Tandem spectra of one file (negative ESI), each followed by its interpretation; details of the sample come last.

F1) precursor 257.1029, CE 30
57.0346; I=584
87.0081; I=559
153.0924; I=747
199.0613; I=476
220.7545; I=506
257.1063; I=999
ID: Tentative composition C12H17O6-. Confidence 0.90. The spectrum may be mixed. Eluted at 16.1 min.
Peaks:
- 57.0346 C3H5O-
- 87.0081 C3H3O3-
- 153.0924 C9H13O2-
- 199.0613 C9H11O5- (loss of C3H6O)
Candidates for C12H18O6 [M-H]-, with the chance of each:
- 5% 2,7-diacetyloctanedioic acid, CC(=O)C(CCCCC(C(C)=O)C(=O)O)C(=O)O
- 5% CC1(C)OC2COC3(COC(C)(C)O3)C(=O)C2O1
- 4% 2,6-diacetyl-3-methylheptanedioic acid, CC(=O)C(CCC(C)C(C(C)=O)C(=O)O)C(=O)O
- 86% not listed

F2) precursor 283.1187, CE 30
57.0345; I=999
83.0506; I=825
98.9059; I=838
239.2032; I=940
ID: Ion formula C14H19O6-; adduct and structure open. A better scan would help confirm this. Confidence 0.94. The spectrum may be mixed. Eluted at 16.1 min.
Peaks:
- 57.0345 C3H5O-
- 83.0506 C5H7O-

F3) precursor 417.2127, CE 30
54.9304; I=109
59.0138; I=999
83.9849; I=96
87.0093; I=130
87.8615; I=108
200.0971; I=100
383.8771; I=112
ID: Tentative composition C20H33O9-. A better scan would help confirm this. Confidence 0.88. The spectrum may be mixed. Eluted at 16.1 min.
Peaks:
- 59.0138 C2H3O2-
- 87.0093 C3H3O3-

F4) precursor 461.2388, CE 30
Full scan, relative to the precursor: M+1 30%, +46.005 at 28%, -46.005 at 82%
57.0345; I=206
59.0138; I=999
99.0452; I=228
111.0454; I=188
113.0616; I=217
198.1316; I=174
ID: Tentative composition C22H37O10-. Confidence 0.71. Eluted at 16.1 min.
Peaks:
- 57.0345 C3H5O-
- 59.0138 C2H3O2-
- 99.0452 C5H7O2-
- 111.0454 C6H7O2-
- 113.0616 C6H9O2-

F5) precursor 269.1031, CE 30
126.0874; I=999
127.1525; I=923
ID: Tentative composition C13H17O6-. A better scan would help confirm this. The spectrum may be mixed. Eluted at 16.1 min.

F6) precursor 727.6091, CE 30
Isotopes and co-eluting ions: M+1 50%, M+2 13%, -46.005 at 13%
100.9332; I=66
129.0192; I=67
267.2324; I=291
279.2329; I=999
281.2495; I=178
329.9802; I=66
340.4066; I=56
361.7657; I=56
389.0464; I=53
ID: Tentative composition C43H83O8-. Another ion of the same compound would help confirm this. Confidence 0.67. Eluted at 16.1 min.
Peaks:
- 129.0192 C5H5O4-
- 267.2324 C17H31O2-
- 279.2329 C18H31O2-
- 281.2495 C18H33O2-

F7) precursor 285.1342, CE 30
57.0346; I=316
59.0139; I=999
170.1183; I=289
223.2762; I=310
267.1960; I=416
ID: Tentative composition C14H21O6-. Confidence 0.90. The spectrum may be mixed. Eluted at 16.1 min.
Peaks:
- 57.0346 C3H5O-
- 59.0139 C2H3O2-

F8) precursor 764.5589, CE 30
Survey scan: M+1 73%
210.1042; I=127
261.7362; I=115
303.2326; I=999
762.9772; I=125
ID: C44H79NO7P-; most likely C44H80NO7P as [M-H]-. No structure assigned. Class: Glycerophospholipids. Confidence 0.72. Eluted at 16.1 min.
Peaks:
- 210.1042 C15H14O-•
- 303.2326 C20H31O2-

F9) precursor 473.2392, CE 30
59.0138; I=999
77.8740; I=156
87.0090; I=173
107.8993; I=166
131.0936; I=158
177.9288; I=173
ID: Tentative composition C23H37O10-. A better scan would help confirm this. Confidence 0.71. The spectrum may be mixed. Eluted at 16.1 min.
Peaks:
- 59.0138 C2H3O2-
- 87.0090 C3H3O3-

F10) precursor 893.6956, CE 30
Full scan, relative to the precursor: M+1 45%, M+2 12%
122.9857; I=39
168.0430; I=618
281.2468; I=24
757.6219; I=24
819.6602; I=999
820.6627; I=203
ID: A weak lead: SM 41:0;O4, C46H95N2O8P, [M+CH3COO]-. Confidence 0.95. Eluted at 16.1 min.
Peaks:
- 168.0430 C4H11NO4P-
- 819.6602 C45H92N2O8P- (loss of C3H6O2)

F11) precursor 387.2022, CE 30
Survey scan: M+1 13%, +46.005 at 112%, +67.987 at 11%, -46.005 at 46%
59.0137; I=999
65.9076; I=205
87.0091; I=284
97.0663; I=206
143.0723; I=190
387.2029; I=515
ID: Tentative composition C19H31O8-. Confidence 0.84. Eluted at 16.1 min.
Peaks:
- 59.0137 C2H3O2-
- 87.0091 C3H3O3-
- 97.0663 C6H9O-
- 143.0723 C7H11O3-
- 387.2029 C19H31O8- precursor

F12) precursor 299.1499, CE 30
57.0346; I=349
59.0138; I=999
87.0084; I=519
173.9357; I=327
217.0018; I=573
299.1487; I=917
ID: Ion formula C15H23O6-; adduct and structure open. A better scan would help confirm this. Confidence 0.95. The spectrum may be mixed. Eluted at 16.1 min.
Peaks:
- 57.0346 C3H5O-
- 59.0138 C2H3O2-
- 87.0084 C3H3O3-
- 299.1487 C15H23O6- precursor

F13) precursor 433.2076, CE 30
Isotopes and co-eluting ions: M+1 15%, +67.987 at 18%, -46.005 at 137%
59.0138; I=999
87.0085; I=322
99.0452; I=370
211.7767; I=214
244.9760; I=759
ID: Tentative composition C20H33O10-. A better scan would help confirm this. Confidence 0.89. Eluted at 16.1 min.
Peaks:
- 59.0138 C2H3O2-
- 87.0085 C3H3O3-
- 99.0452 C5H7O2-

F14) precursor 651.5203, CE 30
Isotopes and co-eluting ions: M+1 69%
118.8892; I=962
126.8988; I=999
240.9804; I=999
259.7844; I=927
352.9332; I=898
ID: Reads as inorganic or metal-containing ion. Confidence 0.65. Eluted at 16.1 min.

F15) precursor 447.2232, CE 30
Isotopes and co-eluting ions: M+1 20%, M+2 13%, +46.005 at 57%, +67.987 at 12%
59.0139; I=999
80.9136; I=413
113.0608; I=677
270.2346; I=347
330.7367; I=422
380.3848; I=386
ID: Tentative composition C21H35O10-. Confidence 0.67. Eluted at 16.1 min.
Peaks:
- 59.0139 C2H3O2-
- 113.0608 C6H9O2-

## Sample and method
Acquired on: Thermo Orbitrap ID-X Tribrid
Run type: pooled QC
Method: negative mode lipidomics, C18
This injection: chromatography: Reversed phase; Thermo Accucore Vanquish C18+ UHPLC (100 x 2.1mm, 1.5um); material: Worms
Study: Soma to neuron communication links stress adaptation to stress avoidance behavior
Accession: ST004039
